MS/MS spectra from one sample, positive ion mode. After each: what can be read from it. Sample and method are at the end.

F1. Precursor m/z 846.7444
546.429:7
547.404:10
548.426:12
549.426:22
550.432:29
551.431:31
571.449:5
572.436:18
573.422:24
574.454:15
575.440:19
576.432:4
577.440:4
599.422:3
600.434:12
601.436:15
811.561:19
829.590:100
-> Best ion formula, uncertain: C53H98NO6+. The selected precursor is its M+2 isotope peak. RT = 26.8 min

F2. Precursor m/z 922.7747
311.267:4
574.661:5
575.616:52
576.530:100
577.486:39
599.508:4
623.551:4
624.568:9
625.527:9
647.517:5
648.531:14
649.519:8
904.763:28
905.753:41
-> Best ion formula, uncertain: C59H102NO6+. The selected precursor is its M+2 isotope peak. RT = 26.9 min

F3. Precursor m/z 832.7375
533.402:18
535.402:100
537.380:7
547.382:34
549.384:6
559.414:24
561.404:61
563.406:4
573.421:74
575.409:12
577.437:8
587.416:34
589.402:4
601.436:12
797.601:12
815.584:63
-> Best ion formula, uncertain: C52H98NO6+. Some main peaks are unassigned, so the spectrum may be mixed. RT = 26.9 min

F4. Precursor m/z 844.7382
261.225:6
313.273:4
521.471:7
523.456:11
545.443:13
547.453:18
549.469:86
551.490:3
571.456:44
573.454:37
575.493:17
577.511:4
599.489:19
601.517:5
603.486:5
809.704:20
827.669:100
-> Best ion formula, uncertain: C53H98NO6+. Some main peaks are unassigned, so the spectrum may be mixed. RT = 26.9 min

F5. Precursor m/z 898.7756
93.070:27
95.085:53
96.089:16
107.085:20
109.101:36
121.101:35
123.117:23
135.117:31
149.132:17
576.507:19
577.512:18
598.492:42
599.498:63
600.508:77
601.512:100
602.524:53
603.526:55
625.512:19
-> Composition C57H102NO6+; not identified further. The selected precursor is its M+2 isotope peak. RT = 26.9 min

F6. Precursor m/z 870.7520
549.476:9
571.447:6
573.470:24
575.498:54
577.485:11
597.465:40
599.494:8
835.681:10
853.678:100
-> Best ion formula, uncertain: C55H100NO6+. Some main peaks are unassigned, so the spectrum may be mixed. RT = 27.0 min

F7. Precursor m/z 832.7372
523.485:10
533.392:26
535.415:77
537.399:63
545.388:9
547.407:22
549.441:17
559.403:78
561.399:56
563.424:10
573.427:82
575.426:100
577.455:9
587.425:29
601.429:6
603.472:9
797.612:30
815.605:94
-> Best ion formula, uncertain: C52H98NO6+. Some main peaks are unassigned, so the spectrum may be mixed. RT = 27.0 min

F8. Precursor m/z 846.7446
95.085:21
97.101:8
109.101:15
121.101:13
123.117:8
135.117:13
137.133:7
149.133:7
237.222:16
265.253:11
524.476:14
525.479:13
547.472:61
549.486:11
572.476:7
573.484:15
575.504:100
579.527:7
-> Best ion formula, uncertain: C53H98NO6+. RT = 27.0 min

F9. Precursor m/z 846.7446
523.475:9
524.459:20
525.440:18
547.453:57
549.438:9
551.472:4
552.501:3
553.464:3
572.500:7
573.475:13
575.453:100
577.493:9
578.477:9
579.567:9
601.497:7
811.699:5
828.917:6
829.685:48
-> Best ion formula, uncertain: C53H98NO6+. The selected precursor is its M+2 isotope peak. (p = 0.83). RT = 27.0 min

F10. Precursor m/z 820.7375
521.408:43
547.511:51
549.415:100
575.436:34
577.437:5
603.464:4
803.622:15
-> Best ion formula, uncertain: C51H98NO6+. A better scan would help confirm this. Some main peaks are unassigned, so the spectrum may be mixed. RT = 27.1 min

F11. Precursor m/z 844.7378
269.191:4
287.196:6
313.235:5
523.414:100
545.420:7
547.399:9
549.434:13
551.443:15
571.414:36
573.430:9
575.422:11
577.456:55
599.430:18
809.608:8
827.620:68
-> Best ion formula, uncertain: C53H98NO6+. Some main peaks are unassigned, so the spectrum may be mixed. RT = 27.1 min

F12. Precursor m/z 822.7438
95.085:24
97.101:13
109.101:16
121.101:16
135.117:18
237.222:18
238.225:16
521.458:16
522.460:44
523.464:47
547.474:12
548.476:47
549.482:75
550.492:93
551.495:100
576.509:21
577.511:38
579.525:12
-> Composition C51H98NO6+; not identified further. The selected precursor is its M+2 isotope peak. RT = 27.1 min

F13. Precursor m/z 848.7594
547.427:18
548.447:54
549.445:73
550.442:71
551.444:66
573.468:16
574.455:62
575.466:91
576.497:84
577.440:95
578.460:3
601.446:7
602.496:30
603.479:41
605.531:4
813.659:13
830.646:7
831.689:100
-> Best ion formula, uncertain: C53H100NO6+. The selected precursor is its M+2 isotope peak. RT = 27.1 min

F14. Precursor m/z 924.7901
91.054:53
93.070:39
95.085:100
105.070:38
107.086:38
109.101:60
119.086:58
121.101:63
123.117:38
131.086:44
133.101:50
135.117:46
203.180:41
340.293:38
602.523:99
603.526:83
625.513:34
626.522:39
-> Best ion formula, uncertain: C59H104NO6+. RT = 27.1 min

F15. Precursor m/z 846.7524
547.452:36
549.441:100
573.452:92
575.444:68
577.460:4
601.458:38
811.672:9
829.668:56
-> Best ion formula, uncertain: C53H100NO6+. A better scan would help confirm this. Some main peaks are unassigned, so the spectrum may be mixed. RT = 27.2 min

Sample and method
Species: Homo sapiens
Instrument: LTQ Velos ETD
Study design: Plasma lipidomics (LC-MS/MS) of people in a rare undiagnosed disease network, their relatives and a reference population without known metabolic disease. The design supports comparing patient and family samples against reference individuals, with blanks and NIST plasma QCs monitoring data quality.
Method: LC-MS/MS lipidomics positive mode
Clinical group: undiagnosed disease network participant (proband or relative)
Material: blood plasma
Project: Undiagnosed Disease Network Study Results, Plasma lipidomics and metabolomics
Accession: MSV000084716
